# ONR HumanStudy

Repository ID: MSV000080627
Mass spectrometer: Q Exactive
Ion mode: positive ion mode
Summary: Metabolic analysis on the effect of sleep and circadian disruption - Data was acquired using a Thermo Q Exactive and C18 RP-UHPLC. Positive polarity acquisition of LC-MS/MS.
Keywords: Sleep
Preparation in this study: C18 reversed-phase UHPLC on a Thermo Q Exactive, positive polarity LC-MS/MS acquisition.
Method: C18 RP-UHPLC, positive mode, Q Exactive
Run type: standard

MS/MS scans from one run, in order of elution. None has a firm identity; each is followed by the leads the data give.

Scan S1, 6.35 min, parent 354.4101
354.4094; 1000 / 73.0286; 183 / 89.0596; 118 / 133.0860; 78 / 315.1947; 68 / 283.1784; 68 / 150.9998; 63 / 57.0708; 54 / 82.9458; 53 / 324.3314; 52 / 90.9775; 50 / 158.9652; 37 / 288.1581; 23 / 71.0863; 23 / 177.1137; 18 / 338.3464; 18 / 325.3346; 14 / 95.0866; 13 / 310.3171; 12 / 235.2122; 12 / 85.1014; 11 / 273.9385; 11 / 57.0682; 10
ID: Not annotated.

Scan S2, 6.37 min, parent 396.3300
379.3122; 1000 / 89.0596; 606 <C4H9O2+> / 133.0860; 446 <C6H13O3+> / 71.0857; 299 <C5H11+> / 85.1012; 298 <C6H13+> / 239.1487; 256 <C10H23O6+> / 57.0703; 214 <C4H9+> / 380.3145; 203 / 149.0251; 203 / 90.9774; 165 / 69.0453; 57 / 83.0860; 57 <C6H11+> / 107.9677; 54 / 85.0653; 48 <C5H9O+> / 158.9654; 45 / 134.0908; 45 / 357.1585; 40 / 82.9456; 36 / 357.2048; 32 / 74.0972; 31 / 251.1838; 27 / 345.1302; 26 / 269.1672; 25
ID: Composition C20H46NO6+; not identified further. Likely class: Organooxygen compounds. (p = 1.00)

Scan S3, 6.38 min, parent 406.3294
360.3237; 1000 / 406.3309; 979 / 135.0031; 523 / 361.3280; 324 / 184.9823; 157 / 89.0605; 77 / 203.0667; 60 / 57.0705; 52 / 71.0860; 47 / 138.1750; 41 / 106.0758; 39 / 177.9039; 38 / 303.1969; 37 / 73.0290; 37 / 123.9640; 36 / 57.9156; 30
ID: Ion formula probably C23H45NNaO3+. Another ion of the same compound would help confirm this.

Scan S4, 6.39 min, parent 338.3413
293.9350; 1000 / 316.9514; 685 / 338.3410; 646 <precursor> / 69.0701; 451 <C5H9+> / 83.0855; 413 <C6H11+> / 97.1011; 343 <C7H13+> / 135.0031; 315 / 57.0703; 298 <C4H9+> / 95.0854; 233 <C7H11+> / 71.0856; 226 <C5H11+> / 135.1171; 214 <C10H15+> / 81.0700; 202 <C6H9+> / 109.1011; 201 <C8H13+> / 321.3203; 196 / 111.1169; 193 <C8H15+> / 303.3038; 160 <C22H39+ (H2O + NH3 lost)> / 114.0912; 150 <C6H12NO+> / 121.1025; 137 / 111.0817; 137 / 149.1344; 127 / 100.0766; 116 <C5H10NO+> / 123.1181; 111 / 55.0550; 109 <C4H7+> / 93.0707; 99 <C7H9+> / 97.0657; 98 <C6H9O+> / 128.1086; 86 / 85.1018; 86 <C6H13+> / 107.0861; 72 <C8H11+>
ID: Composition C22H44NO+; not identified further. Likely class: Fatty Acyls. (p = 0.97)

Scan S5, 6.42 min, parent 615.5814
615.5801; 1000 <precursor> / 89.0596; 285 / 133.0860; 147 / 71.0862; 111 <C5H11+> / 57.0706; 97 <C4H9+> / 85.1019; 89 <C6H13+> / 343.2257; 39 / 177.1141; 35 / 117.0921; 32 <C6H13O2+> / 311.2973; 28 / 81.0701; 26 <C6H9+> / 90.9772; 26 / 185.1900; 23 <C12H25O+> / 211.9476; 22 / 69.0704; 21 <C5H9+> / 73.0656; 20 <C4H9O+> / 329.7184; 19 / 59.0498; 18 <C3H7O+>
ID: [M+Na]+ of C38H76N2O2; a weak lead is CCCCCCCCCCCCCCCCCC(=O)NCCNC(=O)CCCCCCCCCCCCCCCCC or something close to it. Another ion of the same compound would help confirm this. (p = 0.58)

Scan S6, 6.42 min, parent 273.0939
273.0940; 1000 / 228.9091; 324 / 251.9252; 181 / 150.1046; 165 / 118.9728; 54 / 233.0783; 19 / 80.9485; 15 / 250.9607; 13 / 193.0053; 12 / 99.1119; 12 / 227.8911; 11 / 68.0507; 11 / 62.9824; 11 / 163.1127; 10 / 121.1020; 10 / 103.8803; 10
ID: Ion formula probably C10H18NaO7+. Another ion of the same compound would help confirm this.

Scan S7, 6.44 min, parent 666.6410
311.2933; 1000 <C20H39O2+> / 312.2973; 257 / 283.2620; 142 <C18H35O2+> / 59.0496; 127 <C3H7O+> / 226.9545; 72 / 90.9775; 69 / 57.0705; 50 <C4H9+> / 158.9655; 34 / 97.1023; 30 / 309.2824; 27 / 83.0860; 26 / 171.0154; 22 / 55.0549; 22 / 71.0863; 22
ID: Ion formula probably C42H84NO4+. (p = 0.64).
Ranked candidates for C42H84NO4 [M]+: 30% dimethylbis[2-(octadecanoyloxy)ethyl]azanium, CCCCCCCCCCCCCCCCCC(=O)OCC[N+](C)(C)CCOC(=O)CCCCCCCCCCCCCCCCC | 70% other

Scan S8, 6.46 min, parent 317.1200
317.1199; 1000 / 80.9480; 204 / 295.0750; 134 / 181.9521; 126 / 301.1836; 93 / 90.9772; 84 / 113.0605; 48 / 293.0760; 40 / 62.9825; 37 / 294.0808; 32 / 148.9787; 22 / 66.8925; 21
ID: Ion formula probably C12H22NaO8+. Another ion of the same compound would help confirm this.
